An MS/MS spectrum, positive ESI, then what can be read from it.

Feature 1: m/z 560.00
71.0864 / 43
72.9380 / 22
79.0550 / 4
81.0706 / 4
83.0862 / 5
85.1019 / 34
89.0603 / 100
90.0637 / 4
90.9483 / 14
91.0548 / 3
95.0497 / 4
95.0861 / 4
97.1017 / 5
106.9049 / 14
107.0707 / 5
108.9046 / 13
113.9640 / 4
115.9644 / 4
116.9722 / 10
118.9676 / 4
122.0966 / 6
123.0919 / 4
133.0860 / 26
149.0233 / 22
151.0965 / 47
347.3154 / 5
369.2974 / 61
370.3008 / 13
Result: Small ions: 122.0966 C8H12N+, 107.0707 C4H11O3+, 89.0603 C4H9O2+, 85.1019 C6H13+, 71.0864 C5H11+. Commonly read as 89.0603 (polyethylene glycol unit), though other structures fit. Formula: undetermined. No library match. tR 43.4 min.

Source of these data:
Mass spectrometer: Q Exactive
Material: sewage sludge
Study: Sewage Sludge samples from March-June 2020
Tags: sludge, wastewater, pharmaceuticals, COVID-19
